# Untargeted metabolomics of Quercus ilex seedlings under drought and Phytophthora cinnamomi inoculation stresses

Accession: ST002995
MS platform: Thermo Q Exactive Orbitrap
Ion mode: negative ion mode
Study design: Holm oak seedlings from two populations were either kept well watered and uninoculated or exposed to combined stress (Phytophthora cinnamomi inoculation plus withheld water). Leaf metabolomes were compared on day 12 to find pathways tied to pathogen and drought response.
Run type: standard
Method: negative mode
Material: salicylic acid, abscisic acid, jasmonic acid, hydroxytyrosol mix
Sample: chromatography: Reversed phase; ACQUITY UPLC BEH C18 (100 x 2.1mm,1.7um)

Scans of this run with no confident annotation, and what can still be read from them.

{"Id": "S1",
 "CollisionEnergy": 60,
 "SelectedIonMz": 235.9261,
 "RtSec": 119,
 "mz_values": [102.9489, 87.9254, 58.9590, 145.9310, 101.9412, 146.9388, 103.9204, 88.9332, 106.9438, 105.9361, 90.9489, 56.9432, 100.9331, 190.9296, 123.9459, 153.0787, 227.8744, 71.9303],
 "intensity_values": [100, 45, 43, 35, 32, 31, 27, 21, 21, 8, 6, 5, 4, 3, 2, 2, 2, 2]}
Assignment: Reads as inorganic or metal-containing ion.

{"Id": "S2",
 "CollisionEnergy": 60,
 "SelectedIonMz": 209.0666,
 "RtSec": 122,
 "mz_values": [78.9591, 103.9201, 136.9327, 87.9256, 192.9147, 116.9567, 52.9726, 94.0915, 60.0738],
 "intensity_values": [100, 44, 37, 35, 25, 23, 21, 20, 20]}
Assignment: The ion is C7H13O7-. This scan alone may not settle the call. Some main peaks are unassigned, so the spectrum may be mixed.

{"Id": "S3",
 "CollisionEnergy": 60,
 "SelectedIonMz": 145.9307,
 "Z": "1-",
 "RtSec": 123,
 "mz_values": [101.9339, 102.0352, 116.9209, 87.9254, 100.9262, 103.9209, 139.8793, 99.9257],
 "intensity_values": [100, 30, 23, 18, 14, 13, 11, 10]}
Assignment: Reads as inorganic or metal-containing ion.

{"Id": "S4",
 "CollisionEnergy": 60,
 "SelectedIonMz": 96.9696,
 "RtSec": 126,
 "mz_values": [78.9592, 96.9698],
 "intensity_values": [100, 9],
 "assignment": ["O3P- (loss of H2O)", "H2O4P- precursor"]}
Assignment: Tentative composition H2O4P-. This ion alone may not settle the call.

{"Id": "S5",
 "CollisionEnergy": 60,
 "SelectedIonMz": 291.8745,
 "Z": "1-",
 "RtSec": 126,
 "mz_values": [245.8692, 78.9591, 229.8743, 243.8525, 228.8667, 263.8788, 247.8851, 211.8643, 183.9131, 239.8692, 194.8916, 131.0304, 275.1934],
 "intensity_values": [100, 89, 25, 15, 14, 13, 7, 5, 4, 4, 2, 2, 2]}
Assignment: Reads as inorganic or metal-containing ion.

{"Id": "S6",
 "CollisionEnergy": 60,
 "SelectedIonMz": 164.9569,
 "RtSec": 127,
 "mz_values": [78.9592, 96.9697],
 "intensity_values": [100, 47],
 "assignment": ["O3P- (loss of CH3NaO3)", "H2O4P- (loss of CHNaO2)"]}
Assignment: [M+Na-2H]- of CH5O6P; a weak lead is dihydroxymethyl dihydrogen phosphate, O=P(O)(O)OC(O)O or something close to it. This ion alone may not settle the call.

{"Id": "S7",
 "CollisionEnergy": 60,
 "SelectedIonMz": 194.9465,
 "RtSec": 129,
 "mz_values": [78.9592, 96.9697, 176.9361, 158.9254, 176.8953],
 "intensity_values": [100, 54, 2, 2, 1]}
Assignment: Reads as inorganic or metal-containing ion.

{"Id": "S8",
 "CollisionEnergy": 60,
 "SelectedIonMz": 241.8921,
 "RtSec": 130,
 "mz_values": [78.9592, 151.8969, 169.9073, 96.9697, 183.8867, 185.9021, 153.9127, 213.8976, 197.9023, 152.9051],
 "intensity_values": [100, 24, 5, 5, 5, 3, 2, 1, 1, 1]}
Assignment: Reads as inorganic or metal-containing ion.
